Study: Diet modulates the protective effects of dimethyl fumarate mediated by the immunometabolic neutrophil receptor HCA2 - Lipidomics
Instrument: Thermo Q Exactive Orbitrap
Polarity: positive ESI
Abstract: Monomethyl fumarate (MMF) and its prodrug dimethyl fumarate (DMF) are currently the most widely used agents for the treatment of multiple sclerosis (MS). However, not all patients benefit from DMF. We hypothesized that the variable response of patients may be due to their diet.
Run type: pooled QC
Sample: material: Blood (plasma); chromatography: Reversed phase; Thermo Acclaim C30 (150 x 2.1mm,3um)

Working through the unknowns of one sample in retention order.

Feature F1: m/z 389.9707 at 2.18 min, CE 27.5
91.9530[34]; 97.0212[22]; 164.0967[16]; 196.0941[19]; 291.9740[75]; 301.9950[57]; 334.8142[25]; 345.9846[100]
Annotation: Reads as inorganic or metal-containing ion. Confidence 0.80.

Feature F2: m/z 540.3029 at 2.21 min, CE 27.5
67.9106[5]; 69.0429[4]; 85.0353[4]; 86.0967[32] [C5H12N+]; 91.9524[13]; 104.1073[80] [C5H14NO+]; 146.9821[100] [C2H5NaO4P+]; 158.9298[5]; 335.2592[26]; 338.6947[5]; 348.8710[5]; 357.2410[14]; 458.0053[6]; 481.2346[98] [C23H39NaO7P+]; 540.3063[7] [precursor]
Annotation: Tentatively the lipid LPC 18:3 (C26H48NO7P, [M+Na]+). Confidence 0.62.

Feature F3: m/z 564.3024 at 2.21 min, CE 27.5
63.0745[7]; 86.0967[28] [C5H12N+]; 91.9481[15]; 91.9540[17]; 97.0154[8]; 104.1074[100] [C5H14NO+]; 146.9824[32] [C2H5NaO4P+]; 282.1685[10] [C13H25NNaO4+]; 505.2336[90] [C25H39NaO7P+]; 528.9814[9]
Annotation: Tentatively the lipid LPC 20:5 (C28H48NO7P, [M+Na]+). Confidence 0.65.

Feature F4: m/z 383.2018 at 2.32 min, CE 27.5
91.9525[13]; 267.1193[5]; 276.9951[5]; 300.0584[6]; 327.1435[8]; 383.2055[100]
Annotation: Best ion formula, uncertain: C18H32NaO7+.

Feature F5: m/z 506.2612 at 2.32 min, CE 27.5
73.8979[3]; 86.0967[14] [C5H12N+]; 91.9500[7]; 91.9549[3]; 104.1073[100] [C5H14NO+]; 184.0739[50]; 377.8034[4]; 447.1900[10] [C19H37KO7P+]
Annotation: Tentatively the lipid LPC 14:0 (C22H46NO7P, [M+K]+). Confidence 0.61.

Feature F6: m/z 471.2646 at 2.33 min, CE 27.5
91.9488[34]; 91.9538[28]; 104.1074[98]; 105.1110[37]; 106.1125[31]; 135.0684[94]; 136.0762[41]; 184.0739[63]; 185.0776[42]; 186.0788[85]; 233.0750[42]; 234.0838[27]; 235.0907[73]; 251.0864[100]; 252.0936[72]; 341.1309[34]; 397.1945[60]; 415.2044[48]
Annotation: Neutral losses: C4H8 to 415.2044.

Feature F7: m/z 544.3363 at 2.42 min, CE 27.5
86.0967[4] [C5H12N+]; 184.0741[100] [C5H15NO4P+]
Annotation: Tentatively the lipid LPC 20:4 (C28H50NO7P, [M+H]+). Confidence 0.53.

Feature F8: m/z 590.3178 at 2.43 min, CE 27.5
59.0274[5]; 86.0967[31] [C5H12N+]; 104.1073[100] [C5H14NO+]; 146.9822[59] [C2H5NaO4P+]; 385.2750[12]; 407.2568[19]; 487.2237[3]; 531.2500[97] [C27H41NaO7P+]; 590.3241[3] [precursor]
Annotation: Tentatively the lipid LPC 22:6 (C30H50NO7P, [M+Na]+). Confidence 0.68.

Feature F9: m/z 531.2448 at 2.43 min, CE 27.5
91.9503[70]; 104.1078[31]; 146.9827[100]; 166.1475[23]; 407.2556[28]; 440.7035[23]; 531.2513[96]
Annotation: Best ion formula, uncertain: C27H41NaO7P+. Another ion of the same compound would help confirm this.

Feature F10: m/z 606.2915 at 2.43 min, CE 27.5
59.9209[5]; 78.9289[4]; 79.9517[4]; 86.0966[28] [C5H12N+]; 91.9519[9]; 104.1073[100] [C5H14NO+]; 108.9743[4]; 131.0503[4] [C9H7O+]; 162.9566[11] [C2H5KO4P+]; 199.9567[5]; 206.8492[4]; 222.0170[4]; 235.9581[4]; 547.2251[15] [C27H41KO7P+]
Annotation: Tentatively the lipid LPC 22:6 (C30H50NO7P, [M+K]+). Another ion of the same compound would help confirm this. Confidence 0.61.

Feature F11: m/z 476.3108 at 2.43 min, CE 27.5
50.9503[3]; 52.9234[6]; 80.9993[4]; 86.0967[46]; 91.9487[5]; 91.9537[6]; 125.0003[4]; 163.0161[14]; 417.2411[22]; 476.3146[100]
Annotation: Neutral losses: C3H9N to 417.2411.

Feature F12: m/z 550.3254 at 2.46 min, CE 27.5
86.0967[87] [C5H12N+]; 91.9538[16]; 163.0162[14] [C5H8O4P+]; 202.2110[8]; 387.2125[8] [C23H32O3P+]; 476.8839[7]; 491.2607[11] [C27H40O6P+]; 500.0723[8]; 550.3315[100] [precursor]
Annotation: Best ion formula, uncertain: C30H49NO6P+. Another ion of the same compound would help confirm this. Confidence 0.64.

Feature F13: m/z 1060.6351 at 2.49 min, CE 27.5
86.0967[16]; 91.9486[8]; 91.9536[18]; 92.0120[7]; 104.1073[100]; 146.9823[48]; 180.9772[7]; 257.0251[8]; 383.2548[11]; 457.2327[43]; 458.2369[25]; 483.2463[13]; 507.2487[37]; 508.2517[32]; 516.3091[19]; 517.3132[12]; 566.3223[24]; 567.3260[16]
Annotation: Unassigned.

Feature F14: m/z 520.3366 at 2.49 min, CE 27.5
86.0966[3]; 184.0740[100] [C5H15NO4P+]
Annotation: Likely the lipid LPC 18:2 (C26H50NO7P, [M+H]+). Confidence 0.84.

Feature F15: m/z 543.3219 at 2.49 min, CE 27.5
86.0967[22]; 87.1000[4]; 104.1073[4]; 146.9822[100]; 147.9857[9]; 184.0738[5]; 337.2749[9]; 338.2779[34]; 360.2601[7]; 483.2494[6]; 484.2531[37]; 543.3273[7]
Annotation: Neutral losses: C3H9N to 484.2531.

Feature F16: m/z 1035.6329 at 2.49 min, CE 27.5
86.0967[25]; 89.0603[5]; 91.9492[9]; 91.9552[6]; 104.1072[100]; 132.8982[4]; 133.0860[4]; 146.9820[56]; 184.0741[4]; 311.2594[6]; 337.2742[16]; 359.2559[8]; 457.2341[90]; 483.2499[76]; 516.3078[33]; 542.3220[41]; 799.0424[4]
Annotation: Not annotated.

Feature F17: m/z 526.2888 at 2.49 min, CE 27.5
62.0604[4]; 67.0546[6] [C5H7+]; 71.0733[5]; 86.0967[100] [C5H12N+]; 91.0546[6] [C7H7+]; 91.9522[9]; 93.0703[4]; 95.0861[4] [C7H11+]; 105.0704[3]; 119.0864[4] [C9H11+]; 125.0002[28] [C2H6O4P+]; 133.1019[6] [C10H13+]; 163.0162[15] [C5H8O4P+]; 181.0266[37] [C5H10O5P+]; 184.0746[6] [C5H15NO4P+]; 235.0377[4]; 354.8984[3]; 385.2756[7] [C25H37O3+]
Annotation: Best ion formula, uncertain: C27H45NO7P+. Confidence 0.78. The spectrum may be mixed.

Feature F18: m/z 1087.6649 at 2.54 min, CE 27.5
86.0967[8] [C5H12N+]; 104.1073[56] [C5H14NO+]; 146.9822[6]; 184.0740[100] [C5H15NO4P+]; 526.3308[6]; 544.3410[23]; 568.3395[3]
Annotation: Best ion formula, uncertain: C56H101N2O14P2+. Confidence 0.59.

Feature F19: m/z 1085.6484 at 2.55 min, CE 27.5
86.0967[27] [C5H12N+]; 104.1074[100] [C5H14NO+]; 146.9822[66] [C2H5NaO4P+]; 337.2746[14]; 359.2568[5]; 361.2755[3]; 383.2574[6]; 483.2497[76]; 507.2499[97]; 542.3237[38]; 566.3231[27]
Annotation: Best ion formula, uncertain: C54H100N2NaO14P2+. Confidence 0.64.

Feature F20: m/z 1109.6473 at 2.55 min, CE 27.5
86.0967[17] [C5H12N+]; 104.1074[100] [C5H14NO+]; 146.9821[26] [C2H5NaO4P+]; 383.2576[6]; 483.2500[8]; 507.2499[97]; 531.2494[12]; 542.3266[5]; 566.3237[25]
Annotation: Best ion formula, uncertain: C56H100N2NaO14P2+. Confidence 0.88.

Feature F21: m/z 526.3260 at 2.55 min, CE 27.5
67.0546[2]; 71.0733[2]; 79.0547[2]; 86.0967[67] [C5H12N+]; 91.9492[3]; 91.9546[3]; 93.0704[3] [C7H9+]; 105.0703[2]; 119.0857[3] [C9H11+]; 125.0003[17] [C2H6O4P+]; 163.0161[8] [C5H8O4P+]; 181.0266[24] [C5H10O5P+]; 184.0746[3] [C5H15NO4P+]; 235.0380[3]; 385.2750[3]; 467.2602[3] [C25H40O6P+]; 526.3315[100] [precursor]
Annotation: Tentatively the lipid LPC 20:4 (C28H50NO7P, [M+H-H2O]+). Another ion of the same compound would help confirm this. Confidence 0.53.

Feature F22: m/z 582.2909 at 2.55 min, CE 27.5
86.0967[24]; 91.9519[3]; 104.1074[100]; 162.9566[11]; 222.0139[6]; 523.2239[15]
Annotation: No annotation.

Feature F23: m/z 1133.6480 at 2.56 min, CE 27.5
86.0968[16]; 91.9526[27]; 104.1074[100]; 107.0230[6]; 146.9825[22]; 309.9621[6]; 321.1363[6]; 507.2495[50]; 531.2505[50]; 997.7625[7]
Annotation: Unassigned.

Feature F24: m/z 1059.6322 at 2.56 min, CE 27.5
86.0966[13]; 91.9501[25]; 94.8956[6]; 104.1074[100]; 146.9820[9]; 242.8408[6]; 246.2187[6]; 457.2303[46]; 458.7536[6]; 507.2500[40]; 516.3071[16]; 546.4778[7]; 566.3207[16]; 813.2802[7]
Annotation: No annotation.

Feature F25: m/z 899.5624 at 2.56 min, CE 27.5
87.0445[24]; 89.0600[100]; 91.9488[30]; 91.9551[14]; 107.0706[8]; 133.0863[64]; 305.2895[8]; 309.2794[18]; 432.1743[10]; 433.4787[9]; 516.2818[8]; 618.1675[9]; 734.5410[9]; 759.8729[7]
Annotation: No confident match or formula.
